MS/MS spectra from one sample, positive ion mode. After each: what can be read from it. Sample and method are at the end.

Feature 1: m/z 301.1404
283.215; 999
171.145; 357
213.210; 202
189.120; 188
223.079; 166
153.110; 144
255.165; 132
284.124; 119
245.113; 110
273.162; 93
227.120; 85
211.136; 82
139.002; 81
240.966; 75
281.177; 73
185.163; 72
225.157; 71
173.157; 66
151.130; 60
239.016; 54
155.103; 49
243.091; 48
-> Tentative composition C16H22NaO4+. A better scan would help confirm this. Some main peaks are unassigned, so the spectrum may be mixed. Eluted at 32.2 min.

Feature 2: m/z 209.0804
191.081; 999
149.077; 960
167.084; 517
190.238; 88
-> Tentative composition C11H13O4+. A better scan would help confirm this. Some main peaks are unassigned, so the spectrum may be mixed. Eluted at 32.2 min.

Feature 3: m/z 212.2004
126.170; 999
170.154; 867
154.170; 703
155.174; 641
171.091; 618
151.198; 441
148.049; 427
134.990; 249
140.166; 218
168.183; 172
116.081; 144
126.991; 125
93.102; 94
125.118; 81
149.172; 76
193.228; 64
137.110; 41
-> Likely formula C13H25NO ([M+H]+, ion C13H26NO+). Some main peaks are unassigned, so the spectrum may be mixed. Eluted at 32.5 min.

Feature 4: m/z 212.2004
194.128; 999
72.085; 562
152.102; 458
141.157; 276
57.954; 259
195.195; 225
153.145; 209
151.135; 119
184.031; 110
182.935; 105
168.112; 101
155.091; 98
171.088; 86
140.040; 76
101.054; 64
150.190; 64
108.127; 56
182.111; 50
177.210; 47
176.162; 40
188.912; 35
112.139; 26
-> Tentative composition C13H26NO+. Some main peaks are unassigned, so the spectrum may be mixed. Eluted at 32.1 min.

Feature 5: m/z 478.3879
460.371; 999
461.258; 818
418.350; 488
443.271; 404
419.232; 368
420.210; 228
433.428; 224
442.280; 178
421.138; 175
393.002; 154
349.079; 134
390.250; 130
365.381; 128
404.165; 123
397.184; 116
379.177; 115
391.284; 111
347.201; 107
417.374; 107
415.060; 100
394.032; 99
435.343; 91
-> Tentative composition C29H52NO4+. Some main peaks are unassigned, so the spectrum may be mixed. Eluted at 32.7 min.

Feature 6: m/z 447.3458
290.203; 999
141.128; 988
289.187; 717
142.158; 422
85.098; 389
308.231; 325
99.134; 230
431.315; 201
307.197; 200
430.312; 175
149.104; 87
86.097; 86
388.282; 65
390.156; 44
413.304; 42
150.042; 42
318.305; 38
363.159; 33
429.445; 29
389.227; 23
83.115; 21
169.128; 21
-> Tentative composition C28H47O4+. Some main peaks are unassigned, so the spectrum may be mixed. Eluted at 32.7 min.

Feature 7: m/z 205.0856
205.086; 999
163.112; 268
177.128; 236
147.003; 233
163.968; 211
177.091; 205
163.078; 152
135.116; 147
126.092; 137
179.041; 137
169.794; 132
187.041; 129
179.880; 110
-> Tentative composition C12H13O3+. A better scan would help confirm this. Eluted at 32.2 min.

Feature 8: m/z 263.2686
132.138; 999 = C7H18NO+
104.992; 298
245.226; 25
245.153; 25
-> Tentative composition C14H35N2O2+. Eluted at 32.6 min.

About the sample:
Organism: Homo sapiens
MS platform: LTQ Orbitrap Velos
Preparation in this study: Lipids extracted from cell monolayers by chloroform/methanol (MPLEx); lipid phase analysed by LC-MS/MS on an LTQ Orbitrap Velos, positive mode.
This injection: method: lipidomics LC-MS/MS positive mode, LTQ Orbitrap Velos; treatment: mock infection (no virus); material: hepatocarcinoma cell line cells; time: 72 h; extract: chloroform/methanol lipid phase (MPLEx)
Project: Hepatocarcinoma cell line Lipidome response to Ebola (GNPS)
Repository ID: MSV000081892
